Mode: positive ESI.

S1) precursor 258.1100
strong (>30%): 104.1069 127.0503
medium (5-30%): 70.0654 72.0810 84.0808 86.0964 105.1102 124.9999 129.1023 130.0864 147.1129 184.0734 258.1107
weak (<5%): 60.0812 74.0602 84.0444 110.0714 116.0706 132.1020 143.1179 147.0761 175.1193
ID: Fragments with one fitting formula: 104.1069 C5H14NO+, 86.0964 C5H12N+, 84.0808 C5H10N+, 72.0810 C4H10N+, 70.0654 C4H8N+. Commonly read as 104.1069 (choline), though other structures fit. Retention 30 s.

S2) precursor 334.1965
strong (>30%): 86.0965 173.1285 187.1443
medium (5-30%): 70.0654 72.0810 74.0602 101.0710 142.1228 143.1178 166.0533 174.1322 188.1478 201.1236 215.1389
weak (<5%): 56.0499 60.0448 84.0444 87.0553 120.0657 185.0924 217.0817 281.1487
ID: Tentatively Leu-Thr-Thr, CC(C)CC(N)C(=O)NC(C(=O)NC(C(=O)O)C(C)O)C(C)O or a related isomer (C14H27N3O6, [M+H]+). Estimated probability 0.51. Retention 34 s.
Candidates for C14H27N3O6 [M+H]+, with the chance of each: Leu-Thr-Thr, CC(C)CC(N)C(=O)NC(C(=O)NC(C(=O)O)C(C)O)C(C)O 0.28; Ile-Thr-Thr, CCC(C)C(N)C(=O)NC(C(=O)NC(C(=O)O)C(C)O)C(C)O 0.08; not listed 0.64
Fragment ions: 60.0448: C2H6NO+; 70.0654: C4H8N+; 72.0810: C4H10N+; 74.0602: C3H8NO+; 86.0965: C5H12N+; 87.0553: C3H7N2O+; 101.0710: C4H9N2O+; 120.0657: C4H10NO3+; 142.1228: C8H16NO+; 143.1178: C7H15N2O+; 173.1285: C8H17N2O2+; 187.1443: C9H19N2O2+; 201.1236: C9H17N2O3+; 215.1389: C10H19N2O3+; 217.0817: C8H13N2O5+; 281.1487: C14H21N2O4+ (2 H2O + NH3 lost)

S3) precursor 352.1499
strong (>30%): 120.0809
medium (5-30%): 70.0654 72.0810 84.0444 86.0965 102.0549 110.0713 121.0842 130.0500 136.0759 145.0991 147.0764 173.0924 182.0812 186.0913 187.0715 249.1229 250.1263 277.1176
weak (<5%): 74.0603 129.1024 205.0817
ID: Likely Phe-Glu-Gly, NC(Cc1ccccc1)C(=O)NC(CCC(=O)O)C(=O)NCC(=O)O or a close isomer (C16H21N3O6, [M+H]+). Estimated probability 0.72. Retention 43 s.
Candidates for C16H21N3O6 [M+H]+, with the chance of each: Phe-Glu-Gly, NC(Cc1ccccc1)C(=O)NC(CCC(=O)O)C(=O)NCC(=O)O 0.72; not listed 0.28
Fragment ions: 70.0654: C4H8N+; 72.0810: C4H10N+; 74.0603: C3H8NO+; 84.0444: C4H6NO+; 86.0965: C5H12N+; 102.0549: C4H8NO2+; 110.0713: C5H8N3+; 120.0809: C8H10N+; 129.1024: C6H13N2O+; 130.0500: C5H8NO3+; 136.0759: C8H10NO+; 147.0764: C5H11N2O3+; 173.0924: C7H13N2O3+; 182.0812: C9H12NO3+; 186.0913: C12H12NO+; 187.0715: C7H11N2O4+; 205.0817: C7H13N2O5+; 249.1229: C13H17N2O3+; 277.1176: C14H17N2O4+ (C2H5NO2 lost)

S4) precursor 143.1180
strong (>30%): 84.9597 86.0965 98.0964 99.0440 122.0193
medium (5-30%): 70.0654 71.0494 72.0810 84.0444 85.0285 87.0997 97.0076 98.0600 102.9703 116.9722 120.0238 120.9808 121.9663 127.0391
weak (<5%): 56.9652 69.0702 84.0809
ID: Tentative composition C7H15N2O+. May be an in-source fragment. Some main peaks are unassigned, so the spectrum may be mixed. Retention 46 s.

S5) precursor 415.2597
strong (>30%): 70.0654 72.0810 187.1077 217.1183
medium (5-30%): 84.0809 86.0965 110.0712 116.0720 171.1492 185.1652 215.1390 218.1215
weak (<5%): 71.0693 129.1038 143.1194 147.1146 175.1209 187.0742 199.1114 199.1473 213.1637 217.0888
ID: Fragments with one fitting formula: 86.0965 C5H12N+, 84.0809 C5H10N+, 72.0810 C4H10N+, 70.0654 C4H8N+. Commonly read as 86.0965 (leucine or isoleucine immonium), 70.0654 (proline immonium), though other structures fit. Candidate ion formulas, none certain: C24H35N2O4+ 0.18. Retention 55 s.

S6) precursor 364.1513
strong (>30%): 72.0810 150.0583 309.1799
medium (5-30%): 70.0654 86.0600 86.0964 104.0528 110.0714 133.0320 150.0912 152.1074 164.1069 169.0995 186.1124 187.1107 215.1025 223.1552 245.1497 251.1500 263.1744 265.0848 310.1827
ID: Tentatively Val-Asp-Met, CSCCC(NC(=O)C(CC(=O)O)NC(=O)C(N)C(C)C)C(=O)O or a related isomer (C14H25N3O6S, [M+H]+). Estimated probability 0.53. Retention 75 s.
Candidates for C14H25N3O6S [M+H]+, with the chance of each: Val-Asp-Met, CSCCC(NC(=O)C(CC(=O)O)NC(=O)C(N)C(C)C)C(=O)O 0.53; not listed 0.47
Fragment ions: 70.0654: C4H8N+; 72.0810: C4H10N+; 86.0600: C4H8NO+; 86.0964: C5H12N+; 104.0528: C4H10NS+; 110.0714: C5H8N3+; 133.0320: C5H9O2S+; 150.0583: C5H12NO2S+; 150.0912: C9H12NO+; 152.1074: C9H14NO+; 164.1069: C10H14NO+; 186.1124: C9H16NO3+; 215.1025: C9H15N2O4+; 223.1552: C10H23O5+; 245.1497: C11H21N2O4+; 251.1500: C11H23O6+; 265.0848: C9H17N2O5S+ (C5H9NO lost)

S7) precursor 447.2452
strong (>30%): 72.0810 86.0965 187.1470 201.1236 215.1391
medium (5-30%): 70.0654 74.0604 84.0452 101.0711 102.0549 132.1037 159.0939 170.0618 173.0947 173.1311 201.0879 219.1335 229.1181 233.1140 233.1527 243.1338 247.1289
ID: Tentative composition C19H35N4O8+. This scan alone may not settle the call. Estimated probability 0.76. Retention 81 s.
Fragment ions: 70.0654: C4H8N+; 72.0810: C4H10N+; 74.0604: C3H8NO+; 84.0452: C4H6NO+; 86.0965: C5H12N+; 101.0711: C4H9N2O+; 102.0549: C4H8NO2+; 173.0947: C10H11N3+•; 187.1470: C14H19+; 201.0879: C8H13N2O4+; 201.1236: C9H17N2O3+; 215.1391: C10H19N2O3+; 219.1335: C9H19N2O4+; 229.1181: C10H17N2O4+; 233.1140: C9H17N2O5+; 233.1527: C15H21O2+; 243.1338: C11H19N2O4+; 247.1289: C10H19N2O5+

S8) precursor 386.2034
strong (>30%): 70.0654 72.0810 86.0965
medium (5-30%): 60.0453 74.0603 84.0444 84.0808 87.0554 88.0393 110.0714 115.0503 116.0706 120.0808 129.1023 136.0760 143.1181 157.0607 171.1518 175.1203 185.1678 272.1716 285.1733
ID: Fragments with one fitting formula: 120.0808 C8H10N+, 116.0706 C5H10NO2+, 88.0393 C3H6NO2+, 87.0554 C3H7N2O+, 86.0965 C5H12N+, 84.0808 C5H10N+, 84.0444 C4H6NO+, 74.0603 C3H8NO+, 72.0810 C4H10N+, 70.0654 C4H8N+, 60.0453 C2H6NO+. Commonly read as 86.0965 (leucine or isoleucine immonium), 84.0808 (lysine or pipecolate immonium), 70.0654 (proline immonium), though other structures fit. Retention 108 s.

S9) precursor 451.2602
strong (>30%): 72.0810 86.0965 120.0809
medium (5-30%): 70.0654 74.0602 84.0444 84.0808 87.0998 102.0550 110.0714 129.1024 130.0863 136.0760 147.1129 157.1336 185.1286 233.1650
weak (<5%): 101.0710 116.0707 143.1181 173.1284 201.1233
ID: Fragments with one fitting formula: 120.0809 C8H10N+, 102.0550 C4H8NO2+, 86.0965 C5H12N+, 84.0808 C5H10N+, 84.0444 C4H6NO+, 74.0602 C3H8NO+, 72.0810 C4H10N+, 70.0654 C4H8N+. Commonly read as 120.0809 (phenylalanine immonium), 86.0965 (leucine or isoleucine immonium), 70.0654 (proline immonium), though other structures fit. Candidate ion formulas, none certain: C27H35N2O4+ 0.13. Retention 122 s.

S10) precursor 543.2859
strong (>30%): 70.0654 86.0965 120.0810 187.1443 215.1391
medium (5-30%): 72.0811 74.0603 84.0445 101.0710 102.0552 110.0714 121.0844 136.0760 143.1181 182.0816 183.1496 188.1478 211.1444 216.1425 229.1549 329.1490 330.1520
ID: Fragments with one fitting formula: 120.0810 C8H10N+, 102.0552 C4H8NO2+, 101.0710 C4H9N2O+, 86.0965 C5H12N+, 84.0445 C4H6NO+, 74.0603 C3H8NO+, 72.0811 C4H10N+, 70.0654 C4H8N+. Commonly read as 120.0810 (phenylalanine immonium), 86.0965 (leucine or isoleucine immonium), 70.0654 (proline immonium), though other structures fit. Retention 165 s.

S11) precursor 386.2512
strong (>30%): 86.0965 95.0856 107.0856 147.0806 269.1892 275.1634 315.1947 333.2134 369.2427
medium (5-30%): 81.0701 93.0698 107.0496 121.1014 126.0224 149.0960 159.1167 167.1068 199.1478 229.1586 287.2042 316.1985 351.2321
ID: Tentative composition C20H36NO6+. Estimated probability 0.76. Retention 193 s.
Fragment ions: 81.0701: C6H9+; 93.0698: C7H9+; 95.0856: C7H11+; 107.0496: C7H7O+; 107.0856: C8H11+; 121.1014: C9H13+; 147.0806: C10H11O+; 149.0960: C10H13O+; 159.1167: C12H15+; 167.1068: C10H15O2+; 199.1478: C15H19+; 269.1892: C19H25O+; 275.1634: C17H23O3+; 315.1947: C20H27O3+ (H9NO3 lost)

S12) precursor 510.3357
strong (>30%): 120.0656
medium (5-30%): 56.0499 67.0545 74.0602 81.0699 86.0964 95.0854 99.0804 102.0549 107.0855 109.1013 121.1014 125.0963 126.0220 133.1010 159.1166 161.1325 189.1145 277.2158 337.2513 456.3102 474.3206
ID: Fragments with one fitting formula: 161.1325 C12H17+, 159.1166 C12H15+, 133.1010 C10H13+, 121.1014 C9H13+, 120.0656 C4H10NO3+, 109.1013 C8H13+, 107.0855 C8H11+, 102.0549 C4H8NO2+, 95.0854 C7H11+, 86.0964 C5H12N+, 81.0699 C6H9+, 74.0602 C3H8NO+, 67.0545 C5H7+, 56.0499 C3H6N+. Retention 214 s.

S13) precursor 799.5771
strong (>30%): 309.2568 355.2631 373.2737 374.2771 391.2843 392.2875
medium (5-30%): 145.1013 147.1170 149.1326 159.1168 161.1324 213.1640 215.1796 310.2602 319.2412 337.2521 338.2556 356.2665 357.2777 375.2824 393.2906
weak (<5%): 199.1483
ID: Fragments with one fitting formula: 161.1324 C12H17+, 159.1168 C12H15+, 149.1326 C11H17+, 147.1170 C11H15+, 145.1013 C11H13+. Retention 286 s.

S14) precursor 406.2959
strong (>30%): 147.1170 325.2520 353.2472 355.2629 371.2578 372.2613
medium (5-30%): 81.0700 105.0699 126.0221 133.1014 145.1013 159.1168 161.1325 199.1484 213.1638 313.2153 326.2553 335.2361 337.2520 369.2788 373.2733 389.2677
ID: The ion is C24H40NO4+. Estimated probability 1.00. Retention 293 s.
Fragment ions: 81.0700: C6H9+; 105.0699: C8H9+; 133.1014: C10H13+; 145.1013: C11H13+; 147.1170: C11H15+; 159.1168: C12H15+; 161.1325: C12H17+; 199.1484: C15H19+; 213.1638: C16H21+; 313.2153: C21H29O2+ (C3H11NO2 lost); 325.2520: C23H33O+ (CH7NO3 lost); 335.2361: C24H31O+ (H9NO3 lost); 353.2472: C24H33O2+ (2 H2O + NH3 lost); 371.2578: C24H35O3+ (H2O + NH3 lost); 389.2677: C24H37O4+ (NH3 lost)

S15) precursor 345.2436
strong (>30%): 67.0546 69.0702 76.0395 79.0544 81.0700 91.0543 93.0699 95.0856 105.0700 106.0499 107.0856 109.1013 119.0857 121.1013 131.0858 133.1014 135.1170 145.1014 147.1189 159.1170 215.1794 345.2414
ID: Tentative composition C22H33O3+. Estimated probability 0.78. Retention 328 s.
Fragment ions: 67.0546: C5H7+; 69.0702: C5H9+; 79.0544: C6H7+; 81.0700: C6H9+; 91.0543: C7H7+; 93.0699: C7H9+; 95.0856: C7H11+; 105.0700: C8H9+; 107.0856: C8H11+; 109.1013: C8H13+; 119.0857: C9H11+; 121.1013: C9H13+; 131.0858: C10H11+; 133.1014: C10H13+; 135.1170: C10H15+; 145.1014: C11H13+; 159.1170: C12H15+; 215.1794: C16H23+; 345.2414: precursor

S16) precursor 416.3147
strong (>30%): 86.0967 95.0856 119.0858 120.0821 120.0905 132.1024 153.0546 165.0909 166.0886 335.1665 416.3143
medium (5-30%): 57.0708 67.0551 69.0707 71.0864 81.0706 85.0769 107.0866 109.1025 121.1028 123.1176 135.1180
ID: Tentative composition C26H42NO3+. Estimated probability 0.87. Retention 344 s.
Fragment ions: 57.0708: C4H9+; 67.0551: C5H7+; 69.0707: C5H9+; 71.0864: C5H11+; 81.0706: C6H9+; 86.0967: C5H12N+; 95.0856: C7H11+; 107.0866: C8H11+; 119.0858: C9H11+; 120.0821: C8H10N+; 123.1176: C9H15+; 132.1024: C6H14NO2+; 135.1180: C10H15+; 153.0546: C8H9O3+; 165.0909: C10H13O2+; 416.3143: precursor

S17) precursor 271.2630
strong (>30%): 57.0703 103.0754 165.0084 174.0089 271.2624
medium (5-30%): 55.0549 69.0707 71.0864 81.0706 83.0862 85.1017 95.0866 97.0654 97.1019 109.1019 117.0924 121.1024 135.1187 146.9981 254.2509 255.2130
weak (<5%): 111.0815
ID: Likely formula C17H34O2 ([M+H]+, ion C17H35O2+). Retention 371 s.

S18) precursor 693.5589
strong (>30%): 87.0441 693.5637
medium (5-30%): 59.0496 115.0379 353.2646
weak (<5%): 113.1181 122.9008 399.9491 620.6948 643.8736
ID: Fragments with one fitting formula: 87.0441 C4H7O2+, 59.0496 C3H7O+. Retention 376 s.

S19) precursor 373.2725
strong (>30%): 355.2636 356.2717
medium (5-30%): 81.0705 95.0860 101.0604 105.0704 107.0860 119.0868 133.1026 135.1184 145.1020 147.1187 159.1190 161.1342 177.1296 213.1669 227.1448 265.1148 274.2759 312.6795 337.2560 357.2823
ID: Tentatively Muricholic acid, CC(CCC(=O)O)C1CCC2C3C(O)C(O)C4CC(O)CCC4(C)C3CCC12C or a related isomer (C24H40O5, [M+H-2H2O]+). Estimated probability 0.60. Retention 533 s.
Candidates, with the chance of each: 3a,7k-chenodeoxy-cholic-acid, CC(CCC(=O)O)C1CCC2C3C(=O)CC4CC(O)CCC4(C)C3CCC12C as [M+H-H2O]+ 0.05; 3beta,5alpha,6beta-Trihydroxycholan-24-oic Acid, CC(CCC(=O)O)C1CCC2C3CC(O)C4(O)CC(O)CCC4(C)C3CCC12C as [M+H-2H2O]+ 0.04; Muricholic acid, CC(CCC(=O)O)C1CCC2C3C(O)C(O)C4CC(O)CCC4(C)C3CCC12C as [M+H-2H2O]+ 0.04; not listed 0.87
Fragment ions: 81.0705: C6H9+; 95.0860: C7H11+; 101.0604: C5H9O2+; 105.0704: C8H9+; 107.0860: C8H11+; 119.0868: C9H11+; 145.1020: C11H13+; 227.1448: C16H19O+; 355.2636: C24H35O2+ (H2O lost); 356.2717: C24H36O2+•

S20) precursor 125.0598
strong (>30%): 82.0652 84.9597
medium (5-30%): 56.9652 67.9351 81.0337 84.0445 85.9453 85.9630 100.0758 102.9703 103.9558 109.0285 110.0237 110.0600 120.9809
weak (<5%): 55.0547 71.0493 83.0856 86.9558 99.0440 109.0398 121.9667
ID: Fragments with one fitting formula: 84.0445 C4H6NO+. Retention 534 s.

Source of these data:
Source: Mus musculus
Acquired on: Q-Exactive
Preparation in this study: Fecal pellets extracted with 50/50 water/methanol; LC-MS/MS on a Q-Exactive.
Sample metadata: setting: In chamber; cage: 6; material: feces; treatment: intermittent hypoxia (IHH); time: collection 3; dose: 6 weeks; medium: high-fat diet; latitude and longitude as deposited: 32.84 N, 117.26 W; genotype: LDLR knockout; extract: 50/50 water/methanol
Study: Mouse Fecal Metabolites
Tags: Mouse, Fecal, Feces
